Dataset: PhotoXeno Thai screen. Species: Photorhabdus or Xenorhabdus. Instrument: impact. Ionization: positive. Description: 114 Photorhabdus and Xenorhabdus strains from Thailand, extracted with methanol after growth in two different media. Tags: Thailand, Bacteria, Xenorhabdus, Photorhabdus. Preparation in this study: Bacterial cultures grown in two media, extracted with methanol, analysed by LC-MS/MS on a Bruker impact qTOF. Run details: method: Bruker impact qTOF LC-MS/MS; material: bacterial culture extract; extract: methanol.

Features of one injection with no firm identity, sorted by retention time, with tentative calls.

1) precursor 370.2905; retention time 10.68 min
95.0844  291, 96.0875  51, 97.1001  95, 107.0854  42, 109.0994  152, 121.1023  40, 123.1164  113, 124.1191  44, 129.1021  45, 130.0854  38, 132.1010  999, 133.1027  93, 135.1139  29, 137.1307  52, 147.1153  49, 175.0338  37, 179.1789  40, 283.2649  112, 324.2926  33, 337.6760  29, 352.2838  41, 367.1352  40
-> Best ion formula, uncertain: C21H40NO4+. Estimated probability 0.80.

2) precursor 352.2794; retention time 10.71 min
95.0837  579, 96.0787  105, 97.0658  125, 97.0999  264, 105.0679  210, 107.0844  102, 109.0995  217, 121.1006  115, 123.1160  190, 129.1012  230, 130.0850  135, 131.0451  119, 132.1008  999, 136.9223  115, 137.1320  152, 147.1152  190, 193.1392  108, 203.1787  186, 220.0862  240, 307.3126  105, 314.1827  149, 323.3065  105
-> Best ion formula, uncertain: C21H38NO3+. Estimated probability 0.58.

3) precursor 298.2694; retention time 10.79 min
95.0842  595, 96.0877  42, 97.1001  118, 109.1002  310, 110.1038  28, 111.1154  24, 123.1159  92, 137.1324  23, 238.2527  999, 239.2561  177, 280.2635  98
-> Likely formula C18H35NO2 ([M+H]+, ion C18H36NO2+). Estimated probability 0.73.
Chance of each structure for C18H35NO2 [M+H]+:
- CC(=O)NCCCCCCCC=CCCCCCCCO (in silico), p=0.12
- C=CCCCCCCCCCCCC(O)C(C)NC(C)=O (in silico), p=0.03
- none of these, p=0.85

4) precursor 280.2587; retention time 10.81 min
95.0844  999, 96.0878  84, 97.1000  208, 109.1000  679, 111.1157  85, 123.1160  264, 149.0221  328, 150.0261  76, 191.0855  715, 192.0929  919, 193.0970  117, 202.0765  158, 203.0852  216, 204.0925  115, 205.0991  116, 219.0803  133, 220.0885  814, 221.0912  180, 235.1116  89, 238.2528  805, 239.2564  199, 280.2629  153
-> Best ion formula, uncertain: C18H34NO+. A better scan would help confirm this. Some main peaks are unassigned, so the spectrum may be mixed.

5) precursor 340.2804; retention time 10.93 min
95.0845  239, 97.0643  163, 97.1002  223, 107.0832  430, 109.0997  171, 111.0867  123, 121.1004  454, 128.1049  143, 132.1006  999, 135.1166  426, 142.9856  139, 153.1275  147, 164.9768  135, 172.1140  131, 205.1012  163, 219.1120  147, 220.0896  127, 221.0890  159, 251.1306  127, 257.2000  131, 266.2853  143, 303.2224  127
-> Best ion formula, uncertain: C20H38NO3+. Estimated probability 0.87.

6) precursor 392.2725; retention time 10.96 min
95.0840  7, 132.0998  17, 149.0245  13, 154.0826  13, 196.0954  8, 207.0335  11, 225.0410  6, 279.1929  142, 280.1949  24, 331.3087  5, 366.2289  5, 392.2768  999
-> Best ion formula, uncertain: C21H39NNaO4+. This ion alone may not settle the call. Estimated probability 0.67.

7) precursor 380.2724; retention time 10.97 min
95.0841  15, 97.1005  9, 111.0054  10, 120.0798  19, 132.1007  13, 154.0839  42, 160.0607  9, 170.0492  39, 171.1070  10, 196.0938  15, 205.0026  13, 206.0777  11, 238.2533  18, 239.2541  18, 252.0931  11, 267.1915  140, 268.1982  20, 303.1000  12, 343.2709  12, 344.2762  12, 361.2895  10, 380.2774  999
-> Mass differences fit C2H8NO4P to 239.2541. Fragments with one fitting formula: 97.1005 C7H13+. No formula scored well. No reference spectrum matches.

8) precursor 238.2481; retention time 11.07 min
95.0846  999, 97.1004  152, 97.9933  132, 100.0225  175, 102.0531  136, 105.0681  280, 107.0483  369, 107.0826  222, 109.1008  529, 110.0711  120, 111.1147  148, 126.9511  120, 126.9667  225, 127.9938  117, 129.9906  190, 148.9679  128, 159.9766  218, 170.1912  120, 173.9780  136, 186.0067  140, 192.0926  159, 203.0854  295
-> Fragments with one fitting formula: 111.1147 C8H15+. No formula scored well. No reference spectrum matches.

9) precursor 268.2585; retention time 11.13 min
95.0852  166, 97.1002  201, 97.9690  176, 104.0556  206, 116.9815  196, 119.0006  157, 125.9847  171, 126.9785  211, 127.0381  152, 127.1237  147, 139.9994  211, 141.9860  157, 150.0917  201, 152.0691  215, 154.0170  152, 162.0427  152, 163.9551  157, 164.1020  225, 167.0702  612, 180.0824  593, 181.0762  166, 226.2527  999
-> Ion formula C17H34NO+; adduct and structure open. A better scan would help confirm this. Some main peaks are unassigned, so the spectrum may be mixed.

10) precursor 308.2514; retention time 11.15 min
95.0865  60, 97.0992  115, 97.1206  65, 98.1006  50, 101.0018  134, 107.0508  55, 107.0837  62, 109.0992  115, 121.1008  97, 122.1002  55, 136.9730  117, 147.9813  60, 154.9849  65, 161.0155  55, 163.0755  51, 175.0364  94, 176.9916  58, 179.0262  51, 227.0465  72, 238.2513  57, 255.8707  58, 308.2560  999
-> Ion formula C17H35NNaO2+; adduct and structure open. This ion alone may not settle the call.

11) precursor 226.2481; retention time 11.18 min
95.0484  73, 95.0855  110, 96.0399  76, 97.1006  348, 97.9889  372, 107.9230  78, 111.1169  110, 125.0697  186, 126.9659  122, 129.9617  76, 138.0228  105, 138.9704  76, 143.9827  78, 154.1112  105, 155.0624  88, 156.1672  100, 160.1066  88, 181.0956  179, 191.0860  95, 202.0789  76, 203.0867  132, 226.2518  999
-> No formula scored well. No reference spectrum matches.

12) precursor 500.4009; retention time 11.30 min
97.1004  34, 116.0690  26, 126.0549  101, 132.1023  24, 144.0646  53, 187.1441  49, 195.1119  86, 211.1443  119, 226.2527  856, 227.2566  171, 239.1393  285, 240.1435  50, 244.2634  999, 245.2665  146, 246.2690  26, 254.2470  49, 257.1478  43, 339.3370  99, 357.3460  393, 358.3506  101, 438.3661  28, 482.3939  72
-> Best ion formula, uncertain: C27H54N3O5+. Estimated probability 0.61.

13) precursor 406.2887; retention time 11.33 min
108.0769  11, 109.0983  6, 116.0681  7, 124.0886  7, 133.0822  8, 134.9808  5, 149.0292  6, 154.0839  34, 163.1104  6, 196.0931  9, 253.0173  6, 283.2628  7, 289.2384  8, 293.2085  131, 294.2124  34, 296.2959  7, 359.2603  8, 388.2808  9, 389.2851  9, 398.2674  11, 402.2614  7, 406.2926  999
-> Best ion formula, uncertain: C22H41NNaO4+. This ion alone may not settle the call. Estimated probability 0.71.

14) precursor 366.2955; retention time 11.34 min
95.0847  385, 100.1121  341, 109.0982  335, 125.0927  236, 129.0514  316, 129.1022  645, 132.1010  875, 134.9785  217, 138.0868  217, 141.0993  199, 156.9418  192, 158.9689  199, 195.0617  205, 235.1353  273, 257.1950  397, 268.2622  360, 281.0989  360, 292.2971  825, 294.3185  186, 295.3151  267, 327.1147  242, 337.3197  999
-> Mass differences fit C2H2O3 to 292.2971. Best ion formula, uncertain: C22H40NO3+. A better scan would help confirm this. Some main peaks are unassigned, so the spectrum may be mixed.

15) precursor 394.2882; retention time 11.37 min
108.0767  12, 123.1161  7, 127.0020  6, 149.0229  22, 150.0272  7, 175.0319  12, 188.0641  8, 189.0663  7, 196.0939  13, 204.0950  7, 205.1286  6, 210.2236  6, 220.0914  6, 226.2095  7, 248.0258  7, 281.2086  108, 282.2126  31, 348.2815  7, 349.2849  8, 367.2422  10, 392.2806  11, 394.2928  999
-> Likely formula C21H41NO4 ([M+Na]+, ion C21H41NNaO4+). Class: Carboxylic acids and derivatives. A better scan would help confirm this. Estimated probability 0.83.
Chance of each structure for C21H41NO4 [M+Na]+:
- CCCCCCCCCCCCC(O)CC(=O)NC(CC(C)C)C(=O)O (in silico), p=0.13
- none of these, p=0.87

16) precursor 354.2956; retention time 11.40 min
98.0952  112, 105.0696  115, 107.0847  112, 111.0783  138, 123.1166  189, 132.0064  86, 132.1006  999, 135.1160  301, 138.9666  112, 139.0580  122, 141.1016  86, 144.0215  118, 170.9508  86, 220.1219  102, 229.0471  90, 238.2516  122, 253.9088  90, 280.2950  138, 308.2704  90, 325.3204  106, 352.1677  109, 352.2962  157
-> Mass differences fit C2H2O3 to 280.2950. Best ion formula, uncertain: C21H40NO3+. A better scan would help confirm this. Estimated probability 0.72.

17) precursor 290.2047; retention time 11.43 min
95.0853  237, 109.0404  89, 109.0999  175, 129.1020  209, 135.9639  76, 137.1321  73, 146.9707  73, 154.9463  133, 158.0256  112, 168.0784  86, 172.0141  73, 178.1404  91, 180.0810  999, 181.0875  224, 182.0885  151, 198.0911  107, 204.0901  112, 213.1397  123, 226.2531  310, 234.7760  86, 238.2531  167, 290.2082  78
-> Best ion formula, uncertain: C16H29NNaO2+. This ion alone may not settle the call. Some main peaks are unassigned, so the spectrum may be mixed.

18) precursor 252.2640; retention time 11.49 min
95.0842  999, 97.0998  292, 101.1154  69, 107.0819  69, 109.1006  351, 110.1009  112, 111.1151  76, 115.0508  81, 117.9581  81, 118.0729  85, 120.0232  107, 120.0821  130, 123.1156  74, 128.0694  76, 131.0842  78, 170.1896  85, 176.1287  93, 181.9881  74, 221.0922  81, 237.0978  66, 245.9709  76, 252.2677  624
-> Best ion formula, uncertain: C17H34N+. A better scan would help confirm this. Estimated probability 0.79.

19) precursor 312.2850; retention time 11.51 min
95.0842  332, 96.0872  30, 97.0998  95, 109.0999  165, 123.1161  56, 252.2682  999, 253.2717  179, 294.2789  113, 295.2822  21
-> Best ion formula, uncertain: C19H38NO2+. A better scan would help confirm this. Estimated probability 0.63.

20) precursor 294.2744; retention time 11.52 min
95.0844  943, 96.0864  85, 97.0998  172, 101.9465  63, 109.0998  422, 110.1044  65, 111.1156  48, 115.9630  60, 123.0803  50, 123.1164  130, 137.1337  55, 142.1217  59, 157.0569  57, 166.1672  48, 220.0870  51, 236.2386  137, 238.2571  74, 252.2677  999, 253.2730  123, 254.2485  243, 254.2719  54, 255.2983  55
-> Fragments with one fitting formula: 97.0998 C7H13+. Formula candidates: C19H36NO+ (score 0.37, explains 67%). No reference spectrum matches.

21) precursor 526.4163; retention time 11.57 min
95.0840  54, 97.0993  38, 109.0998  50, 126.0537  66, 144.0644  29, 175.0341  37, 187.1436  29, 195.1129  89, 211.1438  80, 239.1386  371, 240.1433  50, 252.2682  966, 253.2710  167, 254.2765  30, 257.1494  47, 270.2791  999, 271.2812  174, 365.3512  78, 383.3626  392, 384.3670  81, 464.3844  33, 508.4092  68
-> Formula candidates: C29H56N3O5+ (score 0.30, explains 86%). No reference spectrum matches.

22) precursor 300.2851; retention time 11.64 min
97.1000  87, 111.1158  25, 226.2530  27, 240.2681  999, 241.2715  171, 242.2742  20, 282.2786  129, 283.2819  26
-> Best ion formula, uncertain: C18H38NO2+. A better scan would help confirm this. Estimated probability 0.74.
